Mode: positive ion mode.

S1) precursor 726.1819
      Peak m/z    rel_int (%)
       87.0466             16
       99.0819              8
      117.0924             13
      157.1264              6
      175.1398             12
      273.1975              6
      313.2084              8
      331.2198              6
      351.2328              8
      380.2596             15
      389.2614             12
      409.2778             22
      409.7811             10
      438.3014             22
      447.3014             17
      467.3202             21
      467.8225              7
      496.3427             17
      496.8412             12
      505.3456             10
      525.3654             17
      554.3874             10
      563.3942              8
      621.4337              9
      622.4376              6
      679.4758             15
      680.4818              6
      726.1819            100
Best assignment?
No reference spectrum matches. No confident formula. By mass alone: 117.0924 C6H13O2+, 99.0819 C6H11O+. Eluted at 10.2 min.

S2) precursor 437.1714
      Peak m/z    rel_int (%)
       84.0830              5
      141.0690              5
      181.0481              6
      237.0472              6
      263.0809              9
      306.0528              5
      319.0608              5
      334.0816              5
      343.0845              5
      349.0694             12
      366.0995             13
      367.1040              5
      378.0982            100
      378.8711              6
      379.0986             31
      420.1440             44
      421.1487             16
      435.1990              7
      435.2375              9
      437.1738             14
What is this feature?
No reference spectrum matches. No confident formula. Neutral losses: NH3 to 420.1440, C3H9N to 378.0982. Eluted at 4.0 min.

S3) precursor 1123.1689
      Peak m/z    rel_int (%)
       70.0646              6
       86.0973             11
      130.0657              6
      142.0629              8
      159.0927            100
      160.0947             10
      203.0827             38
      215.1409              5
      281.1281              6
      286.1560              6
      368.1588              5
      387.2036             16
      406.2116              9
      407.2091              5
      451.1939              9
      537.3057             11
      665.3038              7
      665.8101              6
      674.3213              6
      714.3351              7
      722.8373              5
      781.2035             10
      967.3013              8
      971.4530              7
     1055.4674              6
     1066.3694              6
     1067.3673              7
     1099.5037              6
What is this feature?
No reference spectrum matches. No confident formula. By mass alone: 130.0657 C9H8N+, 86.0973 C5H12N+, 70.0646 C4H8N+. Eluted at 4.5 min.

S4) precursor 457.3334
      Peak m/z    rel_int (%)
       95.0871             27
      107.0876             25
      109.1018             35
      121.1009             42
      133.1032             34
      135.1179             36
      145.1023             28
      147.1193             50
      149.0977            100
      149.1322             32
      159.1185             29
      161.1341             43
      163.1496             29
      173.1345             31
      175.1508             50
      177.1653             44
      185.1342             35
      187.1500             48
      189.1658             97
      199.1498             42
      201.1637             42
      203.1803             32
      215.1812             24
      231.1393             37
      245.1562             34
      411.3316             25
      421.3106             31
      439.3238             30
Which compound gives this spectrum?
Ion C29H45O4+, likely [M+H]+ of C29H44O4; structure open. Estimated probability 0.84. Eluted at 6.8 min.
Assigned peaks: 95.0871 C7H11+ | 109.1018 C8H13+ | 121.1009 C9H13+ | 135.1179 C10H15+ | 145.1023 C11H13+ | 149.0977 C10H13O+ | 149.1322 C11H17+ | 159.1185 C12H15+ | 161.1341 C12H17+ | 163.1496 C12H19+ | 173.1345 C13H17+ | 177.1653 C13H21+ | 185.1342 C14H17+ | 187.1500 C14H19+ | 189.1658 C14H21+ | 199.1498 C15H19+ | 201.1637 C15H21+ | 203.1803 C15H23+ | 215.1812 C16H23+ | 231.1393 C15H19O2+ | 245.1562 C16H21O2+ | 421.3106 C29H41O2+ (2 H2O lost) | 439.3238 C29H43O3+ (H2O lost)
Structure candidates for C29H44O4 [M+H]+, most likely first: 30-Norhederagenin, C=C1CCC2(C(=O)O)CCC3(C)C(=CCC4C5(C)CCC(O)C(C)(CO)C5CCC43C)C2C1 (0.11) | CC(C)=CCCC1=C2C(CC3(C)C2CC(O)C2C4(C)CCC(O)C(C)C4CCC23C)OC1=O (0.04) | none of these (0.85)

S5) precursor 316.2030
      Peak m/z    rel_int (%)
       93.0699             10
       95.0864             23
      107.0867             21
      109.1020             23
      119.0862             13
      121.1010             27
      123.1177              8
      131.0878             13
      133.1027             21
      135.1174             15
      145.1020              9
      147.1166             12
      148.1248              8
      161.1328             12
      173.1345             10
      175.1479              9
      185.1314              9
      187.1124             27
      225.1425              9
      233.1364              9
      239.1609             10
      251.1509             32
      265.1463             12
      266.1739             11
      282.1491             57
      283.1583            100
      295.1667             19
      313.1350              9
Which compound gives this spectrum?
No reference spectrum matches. No confident formula. By mass alone: 173.1345 C13H17+, 161.1328 C12H17+, 145.1020 C11H13+, 135.1174 C10H15+, 133.1027 C10H13+, 123.1177 C9H15+, 119.0862 C9H11+, 109.1020 C8H13+, 107.0867 C8H11+, 95.0864 C7H11+, 93.0699 C7H9+. Eluted at 6.6 min.

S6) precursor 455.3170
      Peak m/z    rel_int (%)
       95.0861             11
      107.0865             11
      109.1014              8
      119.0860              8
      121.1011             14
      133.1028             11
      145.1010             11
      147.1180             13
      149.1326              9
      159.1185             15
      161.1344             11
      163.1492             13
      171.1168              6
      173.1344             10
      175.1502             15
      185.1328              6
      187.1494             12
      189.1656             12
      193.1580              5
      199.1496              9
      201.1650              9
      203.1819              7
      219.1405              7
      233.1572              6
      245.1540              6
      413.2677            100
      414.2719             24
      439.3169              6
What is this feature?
Best ion formula, uncertain: C29H43O4+. Estimated probability 0.52. Eluted at 5.9 min.
Assigned peaks: 95.0861 C7H11+ | 107.0865 C8H11+ | 109.1014 C8H13+ | 119.0860 C9H11+ | 121.1011 C9H13+ | 133.1028 C10H13+ | 145.1010 C11H13+ | 147.1180 C11H15+ | 149.1326 C11H17+ | 159.1185 C12H15+ | 161.1344 C12H17+ | 163.1492 C12H19+ | 171.1168 C13H15+ | 173.1344 C13H17+ | 175.1502 C13H19+ | 185.1328 C14H17+ | 187.1494 C14H19+ | 189.1656 C14H21+ | 199.1496 C15H19+ | 201.1650 C15H21+ | 219.1405 C14H19O2+ | 245.1540 C16H21O2+

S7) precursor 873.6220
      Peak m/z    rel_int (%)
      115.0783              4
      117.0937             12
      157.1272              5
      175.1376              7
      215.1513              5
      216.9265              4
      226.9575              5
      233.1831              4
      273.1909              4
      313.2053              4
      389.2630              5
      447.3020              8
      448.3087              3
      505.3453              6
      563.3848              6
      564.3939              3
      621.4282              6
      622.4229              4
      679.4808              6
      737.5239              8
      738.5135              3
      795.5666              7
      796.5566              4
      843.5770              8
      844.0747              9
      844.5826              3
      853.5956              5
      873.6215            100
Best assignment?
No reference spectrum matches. No confident formula. Eluted at 10.5 min.

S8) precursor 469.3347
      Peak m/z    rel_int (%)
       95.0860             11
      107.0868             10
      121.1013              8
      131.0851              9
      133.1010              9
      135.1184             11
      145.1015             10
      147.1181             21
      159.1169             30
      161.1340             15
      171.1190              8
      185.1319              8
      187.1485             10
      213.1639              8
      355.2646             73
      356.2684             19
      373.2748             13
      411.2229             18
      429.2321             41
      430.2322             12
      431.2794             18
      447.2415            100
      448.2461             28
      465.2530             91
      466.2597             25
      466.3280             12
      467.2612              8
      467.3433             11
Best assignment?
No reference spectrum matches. No confident formula. By mass alone: 161.1340 C12H17+, 147.1181 C11H15+, 145.1015 C11H13+, 135.1184 C10H15+, 121.1013 C9H13+, 107.0868 C8H11+, 95.0860 C7H11+. Eluted at 5.0 min.

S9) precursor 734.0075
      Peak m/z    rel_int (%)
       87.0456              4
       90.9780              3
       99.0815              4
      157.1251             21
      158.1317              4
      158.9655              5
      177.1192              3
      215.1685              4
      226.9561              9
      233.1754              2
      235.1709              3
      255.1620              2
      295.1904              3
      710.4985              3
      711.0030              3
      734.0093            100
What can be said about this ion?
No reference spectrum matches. No confident formula. By mass alone: 99.0815 C6H11O+, 87.0456 C4H7O2+. Eluted at 10.4 min.

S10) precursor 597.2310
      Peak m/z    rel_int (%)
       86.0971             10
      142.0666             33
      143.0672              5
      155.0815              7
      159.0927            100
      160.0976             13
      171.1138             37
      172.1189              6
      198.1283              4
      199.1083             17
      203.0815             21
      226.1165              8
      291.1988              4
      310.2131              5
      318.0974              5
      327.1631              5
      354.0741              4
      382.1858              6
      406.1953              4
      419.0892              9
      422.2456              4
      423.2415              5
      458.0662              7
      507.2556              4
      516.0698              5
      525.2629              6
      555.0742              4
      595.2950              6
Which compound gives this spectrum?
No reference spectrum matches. Tentative formulas, best first: C27H37N2O13+ 0.10. By mass alone: 142.0666 C10H8N+, 86.0971 C5H12N+. Eluted at 4.1 min.

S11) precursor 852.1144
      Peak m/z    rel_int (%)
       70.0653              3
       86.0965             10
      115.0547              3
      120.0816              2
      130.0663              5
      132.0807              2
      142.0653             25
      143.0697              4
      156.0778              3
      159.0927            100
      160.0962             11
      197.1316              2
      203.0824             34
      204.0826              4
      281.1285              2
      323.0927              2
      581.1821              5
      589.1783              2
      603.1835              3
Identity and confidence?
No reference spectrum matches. No confident formula. By mass alone: 142.0653 C10H8N+, 130.0663 C9H8N+, 86.0965 C5H12N+. Eluted at 4.5 min.

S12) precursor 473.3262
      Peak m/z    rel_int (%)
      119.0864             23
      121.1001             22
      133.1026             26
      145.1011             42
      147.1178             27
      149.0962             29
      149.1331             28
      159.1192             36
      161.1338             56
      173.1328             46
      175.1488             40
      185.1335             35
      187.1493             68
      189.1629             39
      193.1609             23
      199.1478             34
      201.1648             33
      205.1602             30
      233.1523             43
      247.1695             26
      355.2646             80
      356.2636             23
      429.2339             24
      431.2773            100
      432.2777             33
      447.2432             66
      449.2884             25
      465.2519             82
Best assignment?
Best ion formula, uncertain: C29H45O5+. A better scan would help confirm this. Estimated probability 0.76. Eluted at 5.4 min.
Assigned peaks: 119.0864 C9H11+ | 133.1026 C10H13+ | 145.1011 C11H13+ | 147.1178 C11H15+ | 149.0962 C10H13O+ | 149.1331 C11H17+ | 161.1338 C12H17+ | 173.1328 C13H17+ | 175.1488 C13H19+ | 185.1335 C14H17+ | 187.1493 C14H19+ | 193.1609 C13H21O+ | 199.1478 C15H19+ | 201.1648 C15H21+ | 205.1602 C14H21O+ | 247.1695 C16H23O2+ | 355.2646 C24H35O2+

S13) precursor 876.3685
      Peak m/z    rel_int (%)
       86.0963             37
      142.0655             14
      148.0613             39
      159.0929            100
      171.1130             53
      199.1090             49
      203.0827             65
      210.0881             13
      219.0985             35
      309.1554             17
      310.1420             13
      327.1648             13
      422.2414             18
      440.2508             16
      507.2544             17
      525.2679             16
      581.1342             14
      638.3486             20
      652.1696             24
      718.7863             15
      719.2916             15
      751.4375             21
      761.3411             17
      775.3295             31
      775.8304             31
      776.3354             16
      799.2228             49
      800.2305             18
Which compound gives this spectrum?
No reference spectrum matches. No confident formula. By mass alone: 142.0655 C10H8N+, 86.0963 C5H12N+. Eluted at 4.1 min.

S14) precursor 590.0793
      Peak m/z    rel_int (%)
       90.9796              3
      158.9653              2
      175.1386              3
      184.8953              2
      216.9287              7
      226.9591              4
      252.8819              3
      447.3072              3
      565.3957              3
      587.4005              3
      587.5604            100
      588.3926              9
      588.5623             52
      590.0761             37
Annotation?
Likely inorganic or metal-containing ion. Estimated probability 0.80. Eluted at 10.5 min.

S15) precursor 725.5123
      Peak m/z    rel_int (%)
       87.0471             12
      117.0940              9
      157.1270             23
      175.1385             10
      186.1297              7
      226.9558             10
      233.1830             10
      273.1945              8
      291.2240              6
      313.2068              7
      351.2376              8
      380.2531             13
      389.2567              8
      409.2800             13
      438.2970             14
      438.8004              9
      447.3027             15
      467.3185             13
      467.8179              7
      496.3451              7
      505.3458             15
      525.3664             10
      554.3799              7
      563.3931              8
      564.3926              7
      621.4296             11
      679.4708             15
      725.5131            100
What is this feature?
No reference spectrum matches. No confident formula. Neutral losses: C2H6O to 679.4708. Eluted at 10.4 min.

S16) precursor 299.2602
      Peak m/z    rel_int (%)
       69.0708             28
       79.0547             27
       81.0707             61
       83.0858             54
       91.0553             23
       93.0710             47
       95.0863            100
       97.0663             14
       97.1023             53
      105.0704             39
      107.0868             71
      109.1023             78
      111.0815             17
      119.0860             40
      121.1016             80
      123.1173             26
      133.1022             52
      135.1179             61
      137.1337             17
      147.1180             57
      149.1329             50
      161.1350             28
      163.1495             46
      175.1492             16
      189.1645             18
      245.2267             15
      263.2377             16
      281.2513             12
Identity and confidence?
A weak lead: FA 18:1;O, C18H34O3, [M+H]+. Estimated probability 0.51. Eluted at 6.9 min.
Assigned peaks: 69.0708 C5H9+ | 79.0547 C6H7+ | 81.0707 C6H9+ | 83.0858 C6H11+ | 91.0553 C7H7+ | 93.0710 C7H9+ | 95.0863 C7H11+ | 97.0663 C6H9O+ | 97.1023 C7H13+ | 105.0704 C8H9+ | 107.0868 C8H11+ | 109.1023 C8H13+ | 111.0815 C7H11O+ | 119.0860 C9H11+ | 121.1016 C9H13+ | 123.1173 C9H15+ | 133.1022 C10H13+ | 135.1179 C10H15+ | 137.1337 C10H17+ | 147.1180 C11H15+ | 149.1329 C11H17+ | 163.1495 C12H19+ | 245.2267 C18H29+ (3 H2O lost) | 263.2377 C18H31O+ (2 H2O lost)

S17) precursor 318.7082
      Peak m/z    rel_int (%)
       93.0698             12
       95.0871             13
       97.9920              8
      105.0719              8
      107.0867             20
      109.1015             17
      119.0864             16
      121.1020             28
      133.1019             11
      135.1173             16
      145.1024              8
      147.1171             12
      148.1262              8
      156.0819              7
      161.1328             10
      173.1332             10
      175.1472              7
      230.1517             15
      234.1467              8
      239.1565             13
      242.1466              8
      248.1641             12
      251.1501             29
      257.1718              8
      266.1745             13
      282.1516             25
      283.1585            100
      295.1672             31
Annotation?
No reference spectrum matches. No confident formula. By mass alone: 109.1015 C8H13+, 107.0867 C8H11+, 95.0871 C7H11+, 93.0698 C7H9+. Eluted at 6.6 min.

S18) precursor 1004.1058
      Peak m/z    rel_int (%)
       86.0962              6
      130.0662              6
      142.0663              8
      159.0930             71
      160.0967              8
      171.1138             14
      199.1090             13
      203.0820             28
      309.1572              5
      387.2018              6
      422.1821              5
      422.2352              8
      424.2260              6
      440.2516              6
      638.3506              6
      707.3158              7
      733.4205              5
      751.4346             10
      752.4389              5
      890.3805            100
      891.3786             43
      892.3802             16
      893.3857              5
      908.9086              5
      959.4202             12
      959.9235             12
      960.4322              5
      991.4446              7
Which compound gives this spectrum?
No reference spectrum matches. No confident formula. By mass alone: 142.0663 C10H8N+, 130.0662 C9H8N+, 86.0962 C5H12N+. Eluted at 4.2 min.

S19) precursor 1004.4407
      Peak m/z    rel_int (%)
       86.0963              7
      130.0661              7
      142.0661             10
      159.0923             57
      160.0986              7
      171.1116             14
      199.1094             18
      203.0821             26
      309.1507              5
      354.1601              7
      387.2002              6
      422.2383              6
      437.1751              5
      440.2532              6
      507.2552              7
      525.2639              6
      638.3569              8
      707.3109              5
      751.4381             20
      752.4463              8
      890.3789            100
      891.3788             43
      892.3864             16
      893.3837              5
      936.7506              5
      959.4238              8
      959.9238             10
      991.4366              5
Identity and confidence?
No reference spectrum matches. No confident formula. By mass alone: 159.0923 C10H11N2+, 142.0661 C10H8N+, 130.0661 C9H8N+, 86.0963 C5H12N+. Eluted at 4.2 min.

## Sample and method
Organism: Mus musculus
Acquired on: maXis
Preparation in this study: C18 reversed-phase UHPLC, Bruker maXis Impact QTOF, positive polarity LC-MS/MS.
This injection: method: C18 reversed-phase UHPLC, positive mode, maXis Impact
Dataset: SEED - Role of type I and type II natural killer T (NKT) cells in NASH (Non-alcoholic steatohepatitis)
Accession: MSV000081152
